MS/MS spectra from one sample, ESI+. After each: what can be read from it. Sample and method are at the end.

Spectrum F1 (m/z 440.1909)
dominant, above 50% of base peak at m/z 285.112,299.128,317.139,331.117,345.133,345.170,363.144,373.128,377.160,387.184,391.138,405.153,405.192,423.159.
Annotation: C21H30NO9+; most likely C21H26O9 as [M+NH4]+. No structure assigned. Retention time: 6.7 min.

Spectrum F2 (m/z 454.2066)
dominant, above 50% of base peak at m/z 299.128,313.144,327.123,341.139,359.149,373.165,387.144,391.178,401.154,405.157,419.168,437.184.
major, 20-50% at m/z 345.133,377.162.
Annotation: C22H32NO9+; most likely C22H28O9 as [M+NH4]+. No structure assigned. Retention time: 6.7 min.

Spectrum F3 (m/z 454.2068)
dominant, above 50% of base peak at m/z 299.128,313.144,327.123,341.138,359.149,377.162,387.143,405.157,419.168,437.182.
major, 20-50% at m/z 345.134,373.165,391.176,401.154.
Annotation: The ion is C22H32NO9+. Confidence 1.00. Retention time: 6.9 min.

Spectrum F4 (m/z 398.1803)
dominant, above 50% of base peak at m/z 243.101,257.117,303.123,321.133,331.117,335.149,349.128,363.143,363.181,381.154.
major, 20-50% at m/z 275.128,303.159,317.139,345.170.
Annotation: C19H28NO8+; most likely C19H24O8 as [M+NH4]+. No structure assigned. Confidence 0.95. Retention time: 6.8 min.

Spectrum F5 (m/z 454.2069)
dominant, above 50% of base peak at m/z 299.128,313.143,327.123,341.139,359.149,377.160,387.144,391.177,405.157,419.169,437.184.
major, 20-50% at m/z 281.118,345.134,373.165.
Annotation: The ion is C22H32NO9+. Confidence 1.00. Retention time: 6.8 min.

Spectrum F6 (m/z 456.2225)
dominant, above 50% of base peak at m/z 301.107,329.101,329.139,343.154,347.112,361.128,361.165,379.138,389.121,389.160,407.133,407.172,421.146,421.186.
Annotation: C22H34NO9+; most likely C22H30O9 as [M+NH4]+. No structure assigned. Retention time: 6.7 min.

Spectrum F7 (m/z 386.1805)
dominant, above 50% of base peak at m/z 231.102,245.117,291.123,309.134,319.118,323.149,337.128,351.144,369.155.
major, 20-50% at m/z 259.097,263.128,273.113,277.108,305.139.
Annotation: C18H28NO8+; most likely C18H24O8 as [M+NH4]+. No structure assigned. Confidence 0.98. Retention time: 6.6 min.

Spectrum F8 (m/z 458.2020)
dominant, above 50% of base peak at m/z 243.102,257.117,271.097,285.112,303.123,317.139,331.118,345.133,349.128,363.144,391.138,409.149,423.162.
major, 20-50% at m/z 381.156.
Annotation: C21H32NO10+; most likely C21H28O10 as [M+NH4]+. No structure assigned. Retention time: 6.7 min.

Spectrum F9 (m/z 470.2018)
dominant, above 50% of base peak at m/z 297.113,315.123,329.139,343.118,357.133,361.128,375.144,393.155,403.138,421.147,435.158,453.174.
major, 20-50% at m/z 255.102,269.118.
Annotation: The ion is C22H32NO10+. Confidence 1.00. Retention time: 6.7 min.

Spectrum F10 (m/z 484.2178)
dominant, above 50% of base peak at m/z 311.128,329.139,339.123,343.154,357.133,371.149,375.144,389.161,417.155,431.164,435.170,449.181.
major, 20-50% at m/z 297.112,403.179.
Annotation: C23H34NO10+; most likely C23H30O10 as [M+NH4]+. No structure assigned. Retention time: 6.7 min.

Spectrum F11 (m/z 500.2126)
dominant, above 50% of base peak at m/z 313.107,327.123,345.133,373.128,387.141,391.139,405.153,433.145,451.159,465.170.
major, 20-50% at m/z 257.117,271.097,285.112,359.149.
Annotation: The ion is C23H34NO11+. Retention time: 6.8 min.

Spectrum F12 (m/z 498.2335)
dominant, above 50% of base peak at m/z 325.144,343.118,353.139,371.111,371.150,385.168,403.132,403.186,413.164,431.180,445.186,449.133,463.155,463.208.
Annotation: Ion formula probably C24H36NO10+. Some main peaks are unassigned, so the spectrum may be mixed. Retention time: 6.6 min.

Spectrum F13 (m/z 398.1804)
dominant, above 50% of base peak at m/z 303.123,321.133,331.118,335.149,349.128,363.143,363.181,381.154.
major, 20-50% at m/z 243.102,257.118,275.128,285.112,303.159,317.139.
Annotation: C19H28NO8+; most likely C19H24O8 as [M+NH4]+. No structure assigned. Confidence 0.99. Retention time: 6.7 min.

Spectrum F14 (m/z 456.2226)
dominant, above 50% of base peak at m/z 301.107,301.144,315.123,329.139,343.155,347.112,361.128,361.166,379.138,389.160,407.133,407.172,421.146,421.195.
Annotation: C22H34NO9+; most likely C22H30O9 as [M+NH4]+. No structure assigned. Some main peaks are unassigned, so the spectrum may be mixed. Retention time: 6.8 min.

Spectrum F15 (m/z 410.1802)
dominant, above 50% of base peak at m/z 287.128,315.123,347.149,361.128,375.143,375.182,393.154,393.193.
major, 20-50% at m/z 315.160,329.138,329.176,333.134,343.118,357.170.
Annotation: The ion is C20H28NO8+. Confidence 0.99. Retention time: 6.7 min.

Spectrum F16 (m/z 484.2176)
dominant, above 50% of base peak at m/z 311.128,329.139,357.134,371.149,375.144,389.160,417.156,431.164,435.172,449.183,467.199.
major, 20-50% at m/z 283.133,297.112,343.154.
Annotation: The ion is C23H34NO10+. Retention time: 6.6 min.

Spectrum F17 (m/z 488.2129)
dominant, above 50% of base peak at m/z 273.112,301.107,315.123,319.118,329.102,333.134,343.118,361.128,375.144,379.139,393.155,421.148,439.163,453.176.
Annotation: C22H34NO11+; most likely C22H30O11 as [M+NH4]+. No structure assigned. Confidence 0.77. Retention time: 6.8 min.

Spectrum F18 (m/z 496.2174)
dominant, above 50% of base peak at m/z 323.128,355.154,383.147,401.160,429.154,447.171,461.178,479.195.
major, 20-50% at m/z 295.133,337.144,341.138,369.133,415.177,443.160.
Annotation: C24H34NO10+; most likely C24H30O10 as [M+NH4]+. No structure assigned. Retention time: 6.6 min.

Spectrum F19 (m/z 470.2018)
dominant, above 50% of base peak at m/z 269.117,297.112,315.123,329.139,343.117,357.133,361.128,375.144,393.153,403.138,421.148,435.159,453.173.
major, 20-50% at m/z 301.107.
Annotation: The ion is C22H32NO10+. Retention time: 6.6 min.

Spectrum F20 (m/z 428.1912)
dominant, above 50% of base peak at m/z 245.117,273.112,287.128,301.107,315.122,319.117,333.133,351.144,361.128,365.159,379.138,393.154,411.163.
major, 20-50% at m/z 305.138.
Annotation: C20H30NO9+; most likely C20H26O9 as [M+NH4]+. No structure assigned. Retention time: 6.6 min.

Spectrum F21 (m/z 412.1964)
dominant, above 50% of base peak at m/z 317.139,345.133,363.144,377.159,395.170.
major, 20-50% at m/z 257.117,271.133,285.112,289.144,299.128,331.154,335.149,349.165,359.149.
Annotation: C20H30NO8+; most likely C20H26O8 as [M+NH4]+. No structure assigned. Confidence 0.97. Retention time: 6.7 min.

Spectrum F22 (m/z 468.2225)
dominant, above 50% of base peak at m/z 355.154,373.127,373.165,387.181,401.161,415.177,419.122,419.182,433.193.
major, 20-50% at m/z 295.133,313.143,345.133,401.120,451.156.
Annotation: C23H34NO9+; most likely C23H30O9 as [M+NH4]+. No structure assigned. Retention time: 6.7 min.

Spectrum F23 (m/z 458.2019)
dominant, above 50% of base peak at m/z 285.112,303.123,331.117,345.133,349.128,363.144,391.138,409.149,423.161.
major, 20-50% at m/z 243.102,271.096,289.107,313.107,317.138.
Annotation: C21H32NO10+; most likely C21H28O10 as [M+NH4]+. No structure assigned. Retention time: 6.8 min.

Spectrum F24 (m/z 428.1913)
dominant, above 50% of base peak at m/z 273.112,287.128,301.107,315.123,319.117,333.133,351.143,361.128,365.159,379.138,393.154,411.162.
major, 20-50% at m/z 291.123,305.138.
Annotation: C20H30NO9+; most likely C20H26O9 as [M+NH4]+. No structure assigned. Retention time: 6.7 min.

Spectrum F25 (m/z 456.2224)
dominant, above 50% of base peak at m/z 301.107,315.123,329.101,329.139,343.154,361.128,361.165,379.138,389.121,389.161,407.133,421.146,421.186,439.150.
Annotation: C22H34NO9+; most likely C22H30O9 as [M+NH4]+. No structure assigned. Retention time: 6.6 min.

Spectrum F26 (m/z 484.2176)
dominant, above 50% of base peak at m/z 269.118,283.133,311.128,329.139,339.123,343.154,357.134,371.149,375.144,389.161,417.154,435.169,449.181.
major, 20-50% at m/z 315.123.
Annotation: C23H34NO10+; most likely C23H30O10 as [M+NH4]+. No structure assigned. Retention time: 6.8 min.

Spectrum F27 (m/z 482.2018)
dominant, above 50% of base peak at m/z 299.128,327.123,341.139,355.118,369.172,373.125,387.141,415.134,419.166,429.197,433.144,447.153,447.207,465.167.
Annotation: C23H32NO10+; most likely C23H28O10 as [M+NH4]+. No structure assigned. Retention time: 6.8 min.

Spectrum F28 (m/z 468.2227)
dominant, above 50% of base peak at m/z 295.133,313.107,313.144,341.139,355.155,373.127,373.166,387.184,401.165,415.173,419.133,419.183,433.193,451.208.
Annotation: The ion is C23H34NO9+. This scan alone may not settle the call. Retention time: 6.8 min.

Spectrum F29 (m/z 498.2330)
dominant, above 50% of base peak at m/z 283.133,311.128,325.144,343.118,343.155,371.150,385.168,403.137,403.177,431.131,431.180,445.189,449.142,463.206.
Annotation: The ion is C24H36NO10+. This scan alone may not settle the call. Some main peaks are unassigned, so the spectrum may be mixed. Retention time: 6.9 min.

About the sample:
Source given for the study: environmental samples
Acquired on: Q Exactive
Study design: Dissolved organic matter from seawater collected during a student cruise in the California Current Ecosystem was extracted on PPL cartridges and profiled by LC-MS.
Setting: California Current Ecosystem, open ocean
Extract: solid-phase extraction, PPL cartridge
Material: seawater dissolved organic matter
Study: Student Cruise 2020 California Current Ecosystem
Tags: DOM, Ocean, CCE
Accession: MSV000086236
